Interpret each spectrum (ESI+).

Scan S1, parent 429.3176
{"data": [[87.0441, 3, "C4H7O2+"], [89.0595, 3], [124.0624, 2], [133.0647, 15, "C9H9O+"], [164.9192, 4], [171.8795, 3], [269.2156, 3], [429.3188, 100, "C22H46NaO6+ (precursor)"]]}
-> [M+Na]+ of C22H46O6; a weak lead is Laureth-5, CCCCCCCCCCCCOCCOCCOCCOCCOCCO or something close to it. Likely class: Organooxygen compounds. Another ion of the same compound would help confirm this. Confidence 0.63. RT 412 s.

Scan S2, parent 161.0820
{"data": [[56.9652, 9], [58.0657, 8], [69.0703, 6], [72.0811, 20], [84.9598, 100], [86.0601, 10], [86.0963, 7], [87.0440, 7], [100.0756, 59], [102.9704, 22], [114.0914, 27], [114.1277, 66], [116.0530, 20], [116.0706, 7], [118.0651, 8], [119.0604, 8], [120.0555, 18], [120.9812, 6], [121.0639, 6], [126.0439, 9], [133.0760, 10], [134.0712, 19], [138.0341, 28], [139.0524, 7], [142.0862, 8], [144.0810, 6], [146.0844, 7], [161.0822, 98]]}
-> Best ion formula, uncertain: C8H9N4+. The call may need more than this one scan. RT 395 s.

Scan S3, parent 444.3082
{"data": [[55.0547, 15, "C4H7+"], [57.0703, 38, "C4H9+"], [59.0498, 4, "C3H7O+"], [73.0288, 14, "C3H5O2+"], [83.0858, 22, "C6H11+"], [89.0597, 23, "C4H9O2+"], [92.0231, 3], [98.9844, 7, "H4O4P+"], [101.0959, 31, "C6H13O+"], [119.0851, 5, "C9H11+"], [133.0862, 13, "C6H13O3+"], [143.0106, 4, "C2H8O5P+"], [165.0167, 4], [199.0729, 100, "C6H16O5P+"], [250.9393, 5], [281.2359, 4], [299.1609, 72, "C12H28O6P+"], [300.1652, 7], [315.0824, 3], [399.2500, 39, "C18H40O7P+"]]}
-> Ion C20H47NO7P+, likely [M+NH4]+ of C20H43O7P; structure open. Confidence 0.86. RT 385 s.

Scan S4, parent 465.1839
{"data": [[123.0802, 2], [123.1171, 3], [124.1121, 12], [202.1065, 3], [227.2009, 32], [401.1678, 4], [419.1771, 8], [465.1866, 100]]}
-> Neutral losses: CH2O2 + H2O to 401.1678. Fragments with one fitting formula: 124.1121 C8H14N+, 123.1171 C9H15+, 123.0802 C8H11O+. Ranked ion formulas (unconfirmed): C17H29N4O11+ (100% of fragment height). RT 359 s.

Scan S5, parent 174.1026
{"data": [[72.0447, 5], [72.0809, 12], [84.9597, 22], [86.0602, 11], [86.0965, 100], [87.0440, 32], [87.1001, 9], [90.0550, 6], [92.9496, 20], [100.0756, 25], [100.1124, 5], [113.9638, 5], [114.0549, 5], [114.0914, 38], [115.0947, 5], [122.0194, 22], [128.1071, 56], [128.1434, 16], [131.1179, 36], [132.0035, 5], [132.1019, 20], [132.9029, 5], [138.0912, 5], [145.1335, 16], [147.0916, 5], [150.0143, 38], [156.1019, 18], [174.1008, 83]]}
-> Fragments with one fitting formula: 147.0916 C9H11N2+, 86.0965 C5H12N+, 72.0809 C4H10N+. Often a marker: 86.0965 (leucine or isoleucine immonium); isomers are possible. RT 420 s.

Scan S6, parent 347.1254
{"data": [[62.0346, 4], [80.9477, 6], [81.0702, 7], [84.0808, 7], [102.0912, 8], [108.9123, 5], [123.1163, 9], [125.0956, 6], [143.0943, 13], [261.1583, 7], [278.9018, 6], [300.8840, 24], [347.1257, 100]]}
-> Fragments with one fitting formula: 125.0956 C8H13O+, 102.0912 C5H12NO+, 84.0808 C5H10N+, 81.0702 C6H9+. Often a marker: 84.0808 (lysine or pipecolate immonium); isomers are possible. RT 370 s.

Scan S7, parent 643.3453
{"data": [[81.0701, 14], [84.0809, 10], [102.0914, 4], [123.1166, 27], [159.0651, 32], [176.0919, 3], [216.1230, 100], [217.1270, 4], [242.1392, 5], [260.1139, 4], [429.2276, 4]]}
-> Fragments with one fitting formula: 159.0651 C7H11O4+, 123.1166 C9H15+, 84.0809 C5H10N+, 81.0701 C6H9+. RT 318 s.

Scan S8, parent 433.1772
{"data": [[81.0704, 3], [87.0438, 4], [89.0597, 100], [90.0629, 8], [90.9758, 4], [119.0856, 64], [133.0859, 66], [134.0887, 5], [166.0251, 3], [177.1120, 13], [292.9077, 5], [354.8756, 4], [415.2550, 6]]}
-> Ranked ion formulas (unconfirmed): C23H30O6P+ (69% of fragment height); C24H30ClO5+ (69% of fragment height). If right, neutral C23H29O6P, [M+H]+. Assuming C23H30O6P+: fragments: 119.0856 C9H11+, 87.0438 C4H7O2+. RT 390 s.

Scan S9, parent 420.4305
{"data": [[58.9277, 2], [71.0857, 3, "C5H11+"], [86.0966, 26, "C5H12N+"], [90.9770, 4], [98.9515, 3], [123.1168, 3, "C9H15+"], [149.0240, 3], [184.2028, 2], [202.1076, 3], [222.9316, 2], [227.2007, 31], [244.9333, 2], [320.7595, 3], [335.3418, 49, "C22H43N2+"], [336.3447, 5], [348.3443, 18], [403.4665, 3], [420.4309, 100, "C27H54N3+ (precursor)"]]}
-> Best ion formula, uncertain: C27H54N3+. Confidence 0.61. RT 401 s.

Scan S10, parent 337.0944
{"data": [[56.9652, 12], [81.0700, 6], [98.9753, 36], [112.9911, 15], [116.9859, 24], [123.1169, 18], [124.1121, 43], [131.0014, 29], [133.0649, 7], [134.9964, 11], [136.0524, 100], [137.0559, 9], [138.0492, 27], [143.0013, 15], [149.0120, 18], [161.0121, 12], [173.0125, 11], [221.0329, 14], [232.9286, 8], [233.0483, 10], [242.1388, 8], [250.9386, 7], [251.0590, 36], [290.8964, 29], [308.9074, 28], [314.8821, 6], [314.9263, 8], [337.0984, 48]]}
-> Fragments with one fitting formula: 124.1121 C8H14N+, 123.1169 C9H15+, 81.0700 C6H9+. RT 313 s.

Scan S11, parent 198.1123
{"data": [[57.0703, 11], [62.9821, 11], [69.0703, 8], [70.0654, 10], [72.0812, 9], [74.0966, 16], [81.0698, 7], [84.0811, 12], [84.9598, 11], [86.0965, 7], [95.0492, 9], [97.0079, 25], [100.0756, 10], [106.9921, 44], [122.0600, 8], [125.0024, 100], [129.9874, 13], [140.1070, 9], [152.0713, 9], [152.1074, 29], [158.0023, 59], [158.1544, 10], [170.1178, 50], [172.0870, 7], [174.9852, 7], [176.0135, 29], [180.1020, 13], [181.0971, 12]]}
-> Neutral losses: H2O to 180.1020, CO to 170.1178, CH2O2 to 152.1074. Fragments with one fitting formula: 170.1178 C9H16NO2+, 152.1074 C9H14NO+, 140.1070 C8H14NO+, 122.0600 C7H8NO+, 100.0756 C5H10NO+, 95.0492 C6H7O+, 86.0965 C5H12N+, 84.0811 C5H10N+, 81.0698 C6H9+, 74.0966 C4H12N+, 72.0812 C4H10N+, 70.0654 C4H8N+, 69.0703 C5H9+, 57.0703 C4H9+. RT 421 s.

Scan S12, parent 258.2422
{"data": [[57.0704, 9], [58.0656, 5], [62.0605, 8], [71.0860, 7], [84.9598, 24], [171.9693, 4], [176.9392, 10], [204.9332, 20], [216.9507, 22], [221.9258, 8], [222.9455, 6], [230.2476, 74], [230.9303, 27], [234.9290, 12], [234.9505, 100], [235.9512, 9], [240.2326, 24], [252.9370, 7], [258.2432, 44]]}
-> The ion is C15H32NO2+. A better scan would help confirm this. Much of the strong signal is not assigned to this ion. RT 375 s.

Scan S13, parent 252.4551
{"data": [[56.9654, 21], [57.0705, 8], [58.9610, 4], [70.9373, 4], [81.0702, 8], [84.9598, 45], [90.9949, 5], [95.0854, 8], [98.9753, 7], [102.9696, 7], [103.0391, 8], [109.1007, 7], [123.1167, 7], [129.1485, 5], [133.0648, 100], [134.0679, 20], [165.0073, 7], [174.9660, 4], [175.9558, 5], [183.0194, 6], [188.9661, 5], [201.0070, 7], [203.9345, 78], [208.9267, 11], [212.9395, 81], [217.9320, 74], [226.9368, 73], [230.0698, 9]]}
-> Likely inorganic or metal-containing ion. Confidence 0.80. RT 353 s.

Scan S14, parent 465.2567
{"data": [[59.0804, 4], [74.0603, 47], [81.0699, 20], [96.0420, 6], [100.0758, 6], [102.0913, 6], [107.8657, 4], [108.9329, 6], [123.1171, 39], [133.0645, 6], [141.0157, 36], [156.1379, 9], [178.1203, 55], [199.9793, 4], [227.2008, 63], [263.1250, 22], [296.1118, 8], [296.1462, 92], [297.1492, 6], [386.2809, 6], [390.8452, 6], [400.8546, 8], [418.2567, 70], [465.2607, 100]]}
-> Fragments with one fitting formula: 156.1379 C9H18NO+, 123.1171 C9H15+, 102.0913 C5H12NO+, 100.0758 C5H10NO+, 81.0699 C6H9+, 74.0603 C3H8NO+. Ranked ion formulas (unconfirmed): C22H38N2NaO7+ (86% of fragment height). RT 302 s.

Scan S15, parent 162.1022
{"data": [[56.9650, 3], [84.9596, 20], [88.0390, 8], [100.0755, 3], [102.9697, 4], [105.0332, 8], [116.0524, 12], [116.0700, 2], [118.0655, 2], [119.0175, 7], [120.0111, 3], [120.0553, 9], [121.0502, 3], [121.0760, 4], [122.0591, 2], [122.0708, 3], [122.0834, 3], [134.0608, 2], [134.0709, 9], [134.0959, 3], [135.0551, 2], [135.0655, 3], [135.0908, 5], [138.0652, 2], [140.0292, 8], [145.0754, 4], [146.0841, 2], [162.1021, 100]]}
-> Best ion formula, uncertain: C9H12N3+. The call may need more than this one scan. RT 413 s.

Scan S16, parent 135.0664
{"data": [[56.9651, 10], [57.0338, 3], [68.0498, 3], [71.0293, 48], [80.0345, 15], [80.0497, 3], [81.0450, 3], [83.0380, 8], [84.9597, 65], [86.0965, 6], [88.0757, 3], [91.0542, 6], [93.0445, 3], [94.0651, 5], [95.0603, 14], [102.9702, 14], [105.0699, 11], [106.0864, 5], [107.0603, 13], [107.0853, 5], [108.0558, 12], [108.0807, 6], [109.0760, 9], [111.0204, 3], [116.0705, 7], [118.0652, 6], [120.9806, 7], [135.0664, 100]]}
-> Best ion formula, uncertain: C6H7N4+. RT 387 s.

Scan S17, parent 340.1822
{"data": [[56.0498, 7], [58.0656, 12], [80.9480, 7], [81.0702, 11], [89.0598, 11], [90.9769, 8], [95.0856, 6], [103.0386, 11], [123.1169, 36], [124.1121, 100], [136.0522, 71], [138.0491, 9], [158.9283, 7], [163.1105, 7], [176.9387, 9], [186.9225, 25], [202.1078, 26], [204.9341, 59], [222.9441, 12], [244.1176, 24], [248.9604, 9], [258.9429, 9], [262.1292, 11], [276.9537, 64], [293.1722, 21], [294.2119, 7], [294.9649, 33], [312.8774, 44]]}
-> Fragments with one fitting formula: 124.1121 C8H14N+, 123.1169 C9H15+, 103.0386 C4H7O3+, 95.0856 C7H11+, 89.0598 C4H9O2+, 81.0702 C6H9+, 58.0656 C3H8N+, 56.0498 C3H6N+. RT 308 s.

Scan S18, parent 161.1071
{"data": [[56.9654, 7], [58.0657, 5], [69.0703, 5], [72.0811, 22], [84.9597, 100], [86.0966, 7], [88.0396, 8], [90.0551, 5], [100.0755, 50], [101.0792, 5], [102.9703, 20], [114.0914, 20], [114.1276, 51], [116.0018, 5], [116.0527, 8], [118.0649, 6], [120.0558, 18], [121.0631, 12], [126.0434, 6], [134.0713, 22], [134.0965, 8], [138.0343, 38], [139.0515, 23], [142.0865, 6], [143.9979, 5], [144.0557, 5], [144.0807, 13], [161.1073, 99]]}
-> Best ion formula, uncertain: C10H13N2+. The call may need more than this one scan. Much of the strong signal is not assigned to this ion. RT 381 s.

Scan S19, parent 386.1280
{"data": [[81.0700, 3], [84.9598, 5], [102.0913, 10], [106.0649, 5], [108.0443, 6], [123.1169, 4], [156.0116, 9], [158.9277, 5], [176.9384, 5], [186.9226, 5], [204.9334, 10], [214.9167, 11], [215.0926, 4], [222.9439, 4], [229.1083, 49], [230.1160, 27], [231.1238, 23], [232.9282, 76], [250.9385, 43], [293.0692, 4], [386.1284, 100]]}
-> Best ion formula, uncertain: C18H20N5O3S+. RT 306 s.

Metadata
MS platform: Q Exactive
Study design: Untargeted metabolomics of stool from healthy participants, part of a study of eating behavior development.
Run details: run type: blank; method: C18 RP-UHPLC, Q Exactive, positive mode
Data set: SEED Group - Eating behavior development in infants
